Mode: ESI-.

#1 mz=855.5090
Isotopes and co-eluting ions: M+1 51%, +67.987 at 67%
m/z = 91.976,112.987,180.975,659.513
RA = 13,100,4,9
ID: Likely the lipid PI 36:5 (C45H77O13P, [M-H]-). This scan alone may not settle the call. RT 413 s. Energy setting: 27.5.

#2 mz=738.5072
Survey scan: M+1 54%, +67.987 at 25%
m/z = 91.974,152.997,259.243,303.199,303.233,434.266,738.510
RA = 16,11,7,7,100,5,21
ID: Likely the lipid PE 36:4 (C41H74NO8P, [M-H]-). RT 422 s. Energy setting: 27.5.

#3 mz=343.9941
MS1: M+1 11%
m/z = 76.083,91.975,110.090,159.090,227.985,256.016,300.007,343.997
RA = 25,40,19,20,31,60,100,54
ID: Precursor loses CO2 to 300.007. RT 422 s. Energy setting: 27.5.

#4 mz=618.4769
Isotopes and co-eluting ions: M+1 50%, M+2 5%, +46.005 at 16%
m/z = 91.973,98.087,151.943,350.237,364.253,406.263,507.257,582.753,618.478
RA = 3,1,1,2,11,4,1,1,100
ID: Candidate ion formulas, none certain: C34H68NO6S- (73% of fragment height); C37H64NO6- (51% of fragment height). If C34H68NO6S-: peaks explained: 406.263 C20H40NO5S-, 364.253 C18H38NO4S-. RT 424 s. Energy setting: 27.5.

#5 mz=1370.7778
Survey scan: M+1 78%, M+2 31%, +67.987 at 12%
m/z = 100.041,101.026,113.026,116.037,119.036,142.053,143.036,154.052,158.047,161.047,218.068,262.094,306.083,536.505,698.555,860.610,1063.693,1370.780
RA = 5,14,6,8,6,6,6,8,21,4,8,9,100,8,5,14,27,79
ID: Main product ions: 306.083 C11H16NO9-, 158.047 C6H8NO4-, 101.026 C4H5O3-. [M-H]- of C65H117N3O27; a weak lead is CCCCCCCCCCCCCC=CC(O)C(COC1OC(CO)C(OC2OC(CO)C(OC3OC(CO)C(O)C(O)C3NC(C)=O)C(OC3(C(=O)O)CC(O)C(NC(=O)CO)C(C(O)C(O)CO)O3)C2O)C(O)C1O)NC(=O)CCCCCCCCCCCCCCC or something close to it. Likely class: Sphingolipids. RT 427 s. Energy setting: 27.5.
Ranked candidates for C65H117N3O27 [M-H]-: 0.41 CCCCCCCCCCCCCC=CC(O)C(COC1OC(CO)C(OC2OC(CO)C(OC3OC(CO)C(O)C(O)C3NC(C)=O)C(OC3(C(=O)O)CC(O)C(NC(=O)CO)C(C(O)C(O)CO)O3)C2O)C(O)C1O)NC(=O)CCCCCCCCCCCCCCC; 0.08 GM2 t18:0/16:1, CCCCCCC=CCCCCCCCC(=O)NC(COC1OC(CO)C(OC2OC(CO)C(OC3OC(CO)C(O)C(O)C3NC(C)=O)C(OC3(C(=O)O)CC(O)C(NC(C)=O)C(C(O)C(O)CO)O3)C2O)C(O)C1O)C(O)C(O)CCCCCCCCCCCCCC; 0.51 something else

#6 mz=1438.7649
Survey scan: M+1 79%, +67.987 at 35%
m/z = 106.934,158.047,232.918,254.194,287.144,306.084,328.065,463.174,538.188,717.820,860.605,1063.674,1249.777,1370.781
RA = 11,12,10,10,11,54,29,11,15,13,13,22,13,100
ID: [M-H+HCOONa]- of C65H117N3O27; a weak lead is CCCCCCCCCCCCCC=CC(O)C(COC1OC(CO)C(OC2OC(CO)C(OC3OC(CO)C(O)C(O)C3NC(C)=O)C(OC3(C(=O)O)CC(O)C(NC(=O)CO)C(C(O)C(O)CO)O3)C2O)C(O)C1O)NC(=O)CCCCCCCCCCCCCCC or something close to it. Likely class: Sphingolipids. This ion alone may not settle the call. RT 427 s. Energy setting: 27.5.

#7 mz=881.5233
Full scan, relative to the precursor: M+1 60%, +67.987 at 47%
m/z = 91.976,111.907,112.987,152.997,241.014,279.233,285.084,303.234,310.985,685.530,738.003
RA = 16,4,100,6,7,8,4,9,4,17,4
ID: Tentative composition C47H78O13P-. This scan alone may not settle the call. RT 430 s. Energy setting: 27.5.

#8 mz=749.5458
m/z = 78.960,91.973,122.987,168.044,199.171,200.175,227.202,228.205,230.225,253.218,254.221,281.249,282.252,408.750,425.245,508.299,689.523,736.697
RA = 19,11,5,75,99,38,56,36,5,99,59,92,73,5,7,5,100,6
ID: Precursor loses C2H4O2 to 689.523. Likely formula C38H77N2O7P ([M+HCOO]-, ion C39H78N2O9P-). The spectrum may be mixed. RT 430 s. Energy setting: 27.5.

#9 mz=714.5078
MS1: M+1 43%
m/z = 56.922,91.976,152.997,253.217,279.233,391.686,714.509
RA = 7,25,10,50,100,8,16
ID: Likely formula C39H74NO8P ([M-H]-, ion C39H73NO8P-). Likely class: Glycerophospholipids. RT 436 s. Energy setting: 27.5.

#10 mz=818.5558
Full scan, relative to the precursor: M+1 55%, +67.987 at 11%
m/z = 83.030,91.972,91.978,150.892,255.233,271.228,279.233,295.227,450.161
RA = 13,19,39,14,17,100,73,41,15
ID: Tentatively the lipid PC 34:2;O (C42H80NO9P, [M+HCOO]-). This scan alone may not settle the call. RT 442 s. Energy setting: 27.5.

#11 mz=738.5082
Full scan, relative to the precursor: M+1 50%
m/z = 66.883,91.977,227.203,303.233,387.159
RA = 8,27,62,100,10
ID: Likely formula C41H74NO8P ([M-H]-, ion C41H73NO8P-). Likely class: Glycerophospholipids. RT 444 s. Energy setting: 27.5.
Ranked candidates for C41H74NO8P [M-H]-: 0.22 CCC=CCC=CCC=CCC=CCCCCCCC(=O)OC(COC(=O)CCCCCCCCCCCCC)COP(=O)(O)OCCN(C)C; 0.07 CCCCCC=CCC=CCC=CCC=CCCCC(=O)OCC(COP(=O)(O)OCCN(C)C)OC(=O)CCCCCCCCCCCCC; 0.05 CCCCCC=CCC=CCC=CCC=CCCCC(=O)OC(COC(=O)CCCCCCCCCCCCC)COP(=O)(O)OCCN(C)C; 0.04 CCCCCC=CCC=CCC=CCC=CCCCC(=O)OCC(O)COP(=O)(O)OCCNC(=O)CCCCCCCCCCCCCCC; 0.04 CCC=CCC=CCC=CCC=CCCCCCCC(=O)OCC(O)COP(=O)(O)OCCNC(=O)CCCCCCCCCCCCCCC; 0.58 something else

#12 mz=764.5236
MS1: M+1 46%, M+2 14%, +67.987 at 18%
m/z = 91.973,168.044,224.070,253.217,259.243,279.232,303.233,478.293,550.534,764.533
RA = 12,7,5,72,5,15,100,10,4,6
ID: Likely formula C43H76NO8P ([M-H]-, ion C43H75NO8P-). Likely class: Glycerophospholipids. RT 444 s. Energy setting: 27.5.
Ranked candidates for C43H76NO8P [M-H]-: 0.29 CCCCCC=CCC=CCC=CCC=CCCCC(=O)OC(COC(=O)CCCCCCCC=CCCCCCC)COP(=O)(O)OCCN(C)C; 0.17 CCCCCC=CCC=CCC=CCC=CCCCC(=O)OCC(COP(=O)(O)OCCN(C)C)OC(=O)CCCCCCCC=CCCCCCC; 0.54 something else

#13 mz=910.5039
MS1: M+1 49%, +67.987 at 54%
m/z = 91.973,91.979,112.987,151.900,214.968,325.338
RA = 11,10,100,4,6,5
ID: Tentative composition C45H76F3NO12P-. This ion alone may not settle the call. RT 451 s. Energy setting: 27.5.

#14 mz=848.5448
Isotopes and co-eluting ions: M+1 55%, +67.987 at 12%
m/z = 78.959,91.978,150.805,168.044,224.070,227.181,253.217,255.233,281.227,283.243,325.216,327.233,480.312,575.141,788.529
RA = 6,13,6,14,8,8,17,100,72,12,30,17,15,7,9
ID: Main product ions: 283.243 C21H31-, 255.233 C16H31O2-, 253.217 C16H29O2-, 227.181 C17H23-, 224.070 C7H15NO5P-, 168.044 C4H11NO4P-. Likely the lipid PC 38:7 (C46H78NO8P, [M+HCOO]-). RT 454 s. Energy setting: 27.5.

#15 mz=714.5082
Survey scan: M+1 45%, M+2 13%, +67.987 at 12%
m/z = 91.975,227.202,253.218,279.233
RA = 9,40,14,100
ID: Likely formula C39H74NO8P ([M-H]-, ion C39H73NO8P-). Likely class: Glycerophospholipids. RT 457 s. Energy setting: 27.5.
Ranked candidates for C39H74NO8P [M-H]-: 0.26 CCCCCC=CCC=CCCCCCCCC(=O)OC(COC(=O)CCCCCCCCCCCCC)COP(=O)(O)OCCN(C)C; 0.22 CCCCCC=CCC=CCCCCCCCC(=O)OCC(COP(=O)(O)OCCN(C)C)OC(=O)CCCCCCCCCCCCC; 0.52 something else

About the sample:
Sample origin: Mus musculus
Instrument: Thermo Q Exactive Orbitrap
Study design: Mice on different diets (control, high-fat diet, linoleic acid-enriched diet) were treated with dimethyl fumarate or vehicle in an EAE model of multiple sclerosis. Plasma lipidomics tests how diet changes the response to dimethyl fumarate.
Treatment: dimethyl fumarate
Material: blood plasma
Medium: linoleic acid-enriched diet
Sample metadata: chromatography: Reversed phase; Thermo Acclaim C30 (150 x 2.1mm,3um); diet: LA
Title: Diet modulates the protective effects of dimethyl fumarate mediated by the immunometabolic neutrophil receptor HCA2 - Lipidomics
